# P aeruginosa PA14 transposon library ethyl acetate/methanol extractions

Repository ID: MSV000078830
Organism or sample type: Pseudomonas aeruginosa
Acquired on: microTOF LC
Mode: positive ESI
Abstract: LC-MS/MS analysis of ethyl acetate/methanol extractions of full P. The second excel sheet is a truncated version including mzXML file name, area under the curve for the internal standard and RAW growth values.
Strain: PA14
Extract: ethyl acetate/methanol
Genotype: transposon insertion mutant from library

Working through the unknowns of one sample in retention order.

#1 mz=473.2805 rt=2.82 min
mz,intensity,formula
70.0657,50,C4H8N+
84.0846,78,
103.0556,73,C8H7+
121.0838,73,
130.0751,67,
160.0840,60,
177.1113,60,
181.1292,60,C5H17N4O3+
183.1421,80,
195.1059,50,
197.0964,69,C14H13O+
215.1427,58,C15H19O+
217.1286,177,C8H17N4O3+
218.1214,58,
222.1597,56,C12H20N3O+
229.1557,999,C11H21N2O3+
230.1539,97,C15H20NO+
231.1310,76,
244.1499,63,
247.1269,52,C10H19N2O5+
257.0852,52,C9H13N4O5+
263.1285,99,C15H19O4+
279.0382,58,
302.1819,71,
324.1255,50,
326.1024,67,
360.1870,108,
381.6612,50,
Identity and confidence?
C25H37N4O5+; most likely C25H36N4O5 as [M+H]+. No structure assigned. Class: Polypeptides. A better scan would help confirm this.
Ranked candidates for C25H36N4O5 [M+H]+: CCC(C)C(NC(=O)C1CCCN1C(=O)C(Cc1ccccc1)NC(=O)C1CCCN1)C(=O)O (in silico) (15%) | CC(C)CC(NC(=O)C1CCCN1C(=O)C(Cc1ccccc1)NC(=O)C1CCCN1)C(=O)O (in silico) (3%) | not listed (82%)

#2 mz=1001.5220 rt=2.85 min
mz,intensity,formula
120.0827,245,
155.0809,123,C7H11N2O2+
183.1514,383,
217.1330,139,C13H17N2O+
230.1153,656,
231.1218,111,
233.1286,200,C13H17N2O2+
240.1764,111,
245.1325,105,
252.1370,190,
261.1244,206,
268.1698,129,
302.1522,94,
337.2234,999,
338.2263,167,
365.2175,917,
476.2531,103,
505.2482,167,
512.2894,86,
528.2916,81,
534.2837,82,
562.2698,140,
581.3482,98,
594.3328,593,
595.3348,184,
741.4011,137,
772.4200,104,
1001.5094,443,C50H69N10O12+ precursor
Annotation?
C50H69N10O12+; most likely C50H68N10O12 as [M+H]+. No structure assigned. Class: Carboxylic acids and derivatives. A better scan would help confirm this.

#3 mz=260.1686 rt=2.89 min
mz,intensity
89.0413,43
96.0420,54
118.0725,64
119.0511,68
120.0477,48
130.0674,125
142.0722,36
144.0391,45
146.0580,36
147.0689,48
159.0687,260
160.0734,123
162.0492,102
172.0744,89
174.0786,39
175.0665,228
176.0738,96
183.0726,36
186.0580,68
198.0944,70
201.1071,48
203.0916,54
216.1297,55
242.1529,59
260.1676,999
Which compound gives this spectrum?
Reads as calcium adduct ion (CaC15H26N+). A better scan would help confirm this.

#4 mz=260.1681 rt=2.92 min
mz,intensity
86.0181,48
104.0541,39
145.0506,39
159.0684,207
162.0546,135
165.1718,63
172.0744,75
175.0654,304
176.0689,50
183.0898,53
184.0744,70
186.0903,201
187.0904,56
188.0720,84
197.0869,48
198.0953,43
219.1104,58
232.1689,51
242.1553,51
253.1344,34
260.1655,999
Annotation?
Reads as calcium adduct ion (CaC15H26N+).

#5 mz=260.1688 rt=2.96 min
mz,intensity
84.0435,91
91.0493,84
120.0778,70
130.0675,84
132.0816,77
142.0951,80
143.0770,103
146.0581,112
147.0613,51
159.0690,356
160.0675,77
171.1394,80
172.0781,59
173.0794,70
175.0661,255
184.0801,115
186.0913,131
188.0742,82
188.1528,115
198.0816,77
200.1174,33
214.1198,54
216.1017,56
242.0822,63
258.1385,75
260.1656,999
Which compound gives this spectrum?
Reads as calcium adduct ion (CaC15H26N+). A better scan would help confirm this.

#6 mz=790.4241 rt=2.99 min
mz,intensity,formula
120.0852,75,
126.0559,29,
136.0752,81,C8H10NO+
155.0830,230,C7H11N2O2+
183.1487,35,
217.1354,171,C13H17N2O+
229.1566,848,
230.1584,65,
233.1295,297,C13H17N2O2+
234.1252,36,
245.1332,57,
252.1328,58,
261.1238,164,C14H17N2O3+
262.1329,37,
270.1469,50,
286.1766,278,
383.2302,999,
384.2305,182,
385.2376,36,
390.1834,53,
399.1988,40,
408.1913,120,
409.1957,43,
477.2391,30,
530.2958,152,
531.3036,59,
562.2708,48,
790.4149,244,C41H56N7O9+ precursor
Identity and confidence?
Likely CCC(C)C(NC(=O)C1CCCN1C(=O)CNC(=O)C1CCCN1C(=O)C(Cc1ccccc1)NC(=O)C1CCCN1C(=O)C(N)Cc1ccc(O)cc1)C(=O)O or a close isomer (C41H55N7O9, [M+H]+).
Ranked candidates for C41H55N7O9 [M+H]+: CCC(C)C(NC(=O)C1CCCN1C(=O)CNC(=O)C1CCCN1C(=O)C(Cc1ccccc1)NC(=O)C1CCCN1C(=O)C(N)Cc1ccc(O)cc1)C(=O)O (72%) | not listed (28%)

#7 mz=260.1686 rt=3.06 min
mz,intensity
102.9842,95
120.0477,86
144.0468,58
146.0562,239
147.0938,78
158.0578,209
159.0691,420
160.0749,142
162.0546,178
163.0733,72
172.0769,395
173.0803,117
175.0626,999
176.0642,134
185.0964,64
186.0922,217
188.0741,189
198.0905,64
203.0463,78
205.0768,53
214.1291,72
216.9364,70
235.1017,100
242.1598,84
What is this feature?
Reads as calcium adduct ion (CaC15H26N+).

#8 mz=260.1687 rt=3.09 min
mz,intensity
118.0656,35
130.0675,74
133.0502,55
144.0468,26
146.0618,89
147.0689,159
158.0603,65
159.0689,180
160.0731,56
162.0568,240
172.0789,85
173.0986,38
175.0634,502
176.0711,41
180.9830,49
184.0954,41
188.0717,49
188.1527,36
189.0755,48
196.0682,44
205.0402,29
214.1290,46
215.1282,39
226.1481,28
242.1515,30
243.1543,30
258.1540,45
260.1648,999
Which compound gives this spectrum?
Reads as calcium adduct ion (CaC15H26N+).

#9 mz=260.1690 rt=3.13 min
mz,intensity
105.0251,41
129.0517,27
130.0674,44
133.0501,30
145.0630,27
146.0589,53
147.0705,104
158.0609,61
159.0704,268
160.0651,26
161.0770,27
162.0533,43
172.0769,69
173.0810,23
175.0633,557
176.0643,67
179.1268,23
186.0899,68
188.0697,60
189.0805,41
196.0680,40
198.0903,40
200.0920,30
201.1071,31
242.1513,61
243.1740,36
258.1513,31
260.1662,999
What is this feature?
Reads as calcium adduct ion (CaC15H26N+).

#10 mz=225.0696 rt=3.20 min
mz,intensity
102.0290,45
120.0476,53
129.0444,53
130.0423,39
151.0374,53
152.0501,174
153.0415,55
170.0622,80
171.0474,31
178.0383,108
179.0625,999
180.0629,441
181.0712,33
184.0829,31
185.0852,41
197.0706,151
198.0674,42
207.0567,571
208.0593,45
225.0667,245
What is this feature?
Best structure, with high confidence: phenazine-1-carboxylic acid, O=C(O)c1cccc2nc3ccccc3nc12 (C13H8N2O2, [M+H]+).

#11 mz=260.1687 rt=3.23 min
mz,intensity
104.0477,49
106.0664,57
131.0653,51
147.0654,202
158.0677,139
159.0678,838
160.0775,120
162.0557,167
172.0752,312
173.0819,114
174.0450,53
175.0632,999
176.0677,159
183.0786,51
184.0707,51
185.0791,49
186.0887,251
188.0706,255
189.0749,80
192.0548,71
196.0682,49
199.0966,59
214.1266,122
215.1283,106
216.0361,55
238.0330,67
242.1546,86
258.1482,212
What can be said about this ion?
Reads as calcium adduct ion (CaC15H26N+). A better scan would help confirm this.

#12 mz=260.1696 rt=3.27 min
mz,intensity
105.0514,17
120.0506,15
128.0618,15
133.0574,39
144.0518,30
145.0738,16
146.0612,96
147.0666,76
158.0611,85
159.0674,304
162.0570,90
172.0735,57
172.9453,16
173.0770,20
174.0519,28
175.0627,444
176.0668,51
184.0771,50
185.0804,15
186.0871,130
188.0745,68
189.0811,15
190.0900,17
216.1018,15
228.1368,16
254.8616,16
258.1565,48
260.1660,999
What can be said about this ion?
Reads as calcium adduct ion (CaC15H26N+).

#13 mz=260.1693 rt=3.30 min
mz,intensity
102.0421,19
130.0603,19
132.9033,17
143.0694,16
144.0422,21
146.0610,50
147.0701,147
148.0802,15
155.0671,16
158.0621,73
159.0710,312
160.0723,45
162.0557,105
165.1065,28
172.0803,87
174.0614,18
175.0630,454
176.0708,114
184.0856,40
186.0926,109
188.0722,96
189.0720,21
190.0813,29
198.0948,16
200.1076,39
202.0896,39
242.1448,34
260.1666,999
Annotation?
Reads as calcium adduct ion (CaC15H26N+). A better scan would help confirm this.

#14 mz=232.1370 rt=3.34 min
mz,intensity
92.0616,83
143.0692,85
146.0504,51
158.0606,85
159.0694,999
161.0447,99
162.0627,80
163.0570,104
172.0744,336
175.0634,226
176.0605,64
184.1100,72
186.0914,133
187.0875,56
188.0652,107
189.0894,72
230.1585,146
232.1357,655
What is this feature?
Reads as calcium adduct ion (CaC13H22N+). A better scan would help confirm this.

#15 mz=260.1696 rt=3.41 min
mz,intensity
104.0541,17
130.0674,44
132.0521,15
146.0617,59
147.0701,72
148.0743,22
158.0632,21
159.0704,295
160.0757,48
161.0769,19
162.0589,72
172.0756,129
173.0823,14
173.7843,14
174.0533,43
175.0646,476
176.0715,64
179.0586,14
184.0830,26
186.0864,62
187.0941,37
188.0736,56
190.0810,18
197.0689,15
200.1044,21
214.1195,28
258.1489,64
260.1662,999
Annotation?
Reads as calcium adduct ion (CaC15H26N+).
